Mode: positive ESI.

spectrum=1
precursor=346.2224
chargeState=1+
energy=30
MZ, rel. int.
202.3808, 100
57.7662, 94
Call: Composition C17H32NO6+; not identified further. This scan alone may not settle the call. Much of the strong signal is not assigned to this ion. It comes off at 227 s.

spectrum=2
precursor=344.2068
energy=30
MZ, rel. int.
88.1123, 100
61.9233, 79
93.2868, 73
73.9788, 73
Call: Ion formula probably C17H30NO6+. Another ion of the same compound would help confirm this. Much of the strong signal is not assigned to this ion. The spectrum may be mixed. It comes off at 225 s.

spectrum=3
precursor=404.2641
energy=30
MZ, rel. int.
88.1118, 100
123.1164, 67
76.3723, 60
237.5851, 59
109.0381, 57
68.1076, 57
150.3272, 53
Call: Ion formula probably C20H38NO7+. This scan alone may not settle the call. Much of the strong signal is not assigned to this ion. It comes off at 224 s.

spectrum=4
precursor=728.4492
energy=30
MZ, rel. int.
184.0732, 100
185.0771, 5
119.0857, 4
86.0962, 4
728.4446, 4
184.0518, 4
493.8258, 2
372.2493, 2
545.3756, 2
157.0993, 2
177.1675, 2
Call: Likely formula C38H66NO10P ([M+H]+, ion C38H67NO10P+). (p = 0.71). It comes off at 225 s.
Annotated peaks: 119.0857 = C9H11+; 184.0732 = C5H15NO4P+; 728.4446 = C38H67NO10P+ precursor

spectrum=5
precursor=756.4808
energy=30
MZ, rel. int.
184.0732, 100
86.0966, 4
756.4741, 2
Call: Likely the lipid PS 34:4 (C40H70NO10P, [M+H]+). (p = 0.72). It comes off at 225 s.
Annotated peaks: 184.0732 = C5H15NO4P+; 756.4741 = C40H71NO10P+ precursor

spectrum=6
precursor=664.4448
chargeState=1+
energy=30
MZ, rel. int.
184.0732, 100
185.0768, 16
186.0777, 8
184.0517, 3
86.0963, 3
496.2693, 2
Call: A weak lead: PS O-28:2, C34H64NO9P, [M+H]+. What was isolated is the M+2 isotope of that ion. (p = 0.68). It comes off at 225 s.

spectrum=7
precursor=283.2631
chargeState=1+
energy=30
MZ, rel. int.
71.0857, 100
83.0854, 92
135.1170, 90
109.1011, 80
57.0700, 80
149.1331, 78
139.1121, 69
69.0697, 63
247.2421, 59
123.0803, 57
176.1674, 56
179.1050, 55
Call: Likely formula C18H34O2 ([M+H]+, ion C18H35O2+). Class: Fatty Acyls. (p = 0.94). It comes off at 225 s.
Annotated peaks: 57.0700 = C4H9+; 69.0697 = C5H9+; 71.0857 = C5H11+; 83.0854 = C6H11+; 109.1011 = C8H13+; 123.0803 = C8H11O+; 135.1170 = C10H15+; 139.1121 = C9H15O+; 149.1331 = C11H17+; 247.2421 = C18H31+

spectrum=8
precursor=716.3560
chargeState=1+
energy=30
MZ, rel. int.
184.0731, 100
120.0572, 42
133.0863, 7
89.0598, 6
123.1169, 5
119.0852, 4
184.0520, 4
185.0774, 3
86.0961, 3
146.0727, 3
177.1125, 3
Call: By mass alone: 123.1169 C9H15+, 89.0598 C4H9O2+. The spectrum may be mixed. It comes off at 225 s.

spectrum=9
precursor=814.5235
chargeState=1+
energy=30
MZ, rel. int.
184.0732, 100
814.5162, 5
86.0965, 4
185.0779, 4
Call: Ion formula probably C43H77NO11P+. Class: Glycerophospholipids. (p = 0.68). It comes off at 224 s.
Annotated peaks: 184.0732 = C5H15NO4P+; 814.5162 = C43H77NO11P+ precursor

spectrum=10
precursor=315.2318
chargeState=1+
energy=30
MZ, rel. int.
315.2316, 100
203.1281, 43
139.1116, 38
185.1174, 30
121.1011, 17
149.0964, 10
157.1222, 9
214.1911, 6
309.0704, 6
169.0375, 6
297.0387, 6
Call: Ion formula probably C21H31O2+. This scan alone may not settle the call. The spectrum may be mixed. It comes off at 225 s.

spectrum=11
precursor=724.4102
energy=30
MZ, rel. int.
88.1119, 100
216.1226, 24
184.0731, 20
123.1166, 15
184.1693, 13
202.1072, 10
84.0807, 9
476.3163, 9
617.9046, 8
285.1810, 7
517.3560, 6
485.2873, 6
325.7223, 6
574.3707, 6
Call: By mass alone: 123.1166 C9H15+, 88.1119 C5H14N+, 84.0807 C5H10N+. It comes off at 225 s.

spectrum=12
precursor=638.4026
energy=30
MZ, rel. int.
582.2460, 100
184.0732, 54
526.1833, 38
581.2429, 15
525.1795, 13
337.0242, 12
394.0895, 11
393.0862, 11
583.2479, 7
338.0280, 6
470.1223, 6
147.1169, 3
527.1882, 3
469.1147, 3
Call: Ion formula probably C31H61NO10P+. Much of the strong signal is not assigned to this ion. The spectrum may be mixed. It comes off at 226 s.

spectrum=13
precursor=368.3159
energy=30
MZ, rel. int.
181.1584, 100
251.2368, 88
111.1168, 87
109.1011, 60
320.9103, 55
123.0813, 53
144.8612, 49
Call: Ion formula probably C22H42NO3+. (p = 0.82). It comes off at 227 s.
Annotated peaks: 109.1011 = C8H13+; 111.1168 = C8H15+; 181.1584 = C12H21O+; 251.2368 = C17H31O+

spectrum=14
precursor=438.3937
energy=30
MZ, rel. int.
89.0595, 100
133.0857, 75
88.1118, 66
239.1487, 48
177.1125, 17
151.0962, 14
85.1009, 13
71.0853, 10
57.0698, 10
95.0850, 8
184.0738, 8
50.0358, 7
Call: Ion formula probably C27H52NO3+. The call may need more than this one scan. (p = 0.75) The spectrum may be mixed. It comes off at 224 s.
Annotated peaks: 57.0698 = C4H9+; 71.0853 = C5H11+; 85.1009 = C6H13+; 88.1118 = C5H14N+; 95.0850 = C7H11+
Structure candidates for C27H51NO3 [M+H]+, most likely first: CCCCCCCCCCCCCCCCCC(=O)NCC1(CC(=O)O)CCCCC1 (in silico) (0.15); none of these (0.85)

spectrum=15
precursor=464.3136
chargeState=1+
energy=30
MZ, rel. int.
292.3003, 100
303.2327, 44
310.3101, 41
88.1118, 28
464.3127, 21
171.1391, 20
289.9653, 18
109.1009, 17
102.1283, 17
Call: A weak lead: LPE O-18:2, C23H46NO6P, [M+H]+. This scan alone may not settle the call. (p = 0.50) The spectrum may be mixed. It comes off at 225 s.
Annotated peaks: 88.1118 = C5H14N+; 102.1283 = C6H16N+; 109.1009 = C8H13+; 292.3003 = C20H38N+; 310.3101 = C20H40NO+; 464.3127 = C23H47NO6P+ precursor

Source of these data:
Sample origin: Caenorhabditis elegans
MS platform: Thermo Orbitrap ID-X Tribrid
Method: positive mode lipidomics, C18
Medium: NGM plates with OP50, 51 mM NaCl
Time: day 1 adult
Genotype: osm-8(dr170) mutant
Material: whole worms (day 1 adults)
Sample metadata: sample source: C.Elegans tissue
Data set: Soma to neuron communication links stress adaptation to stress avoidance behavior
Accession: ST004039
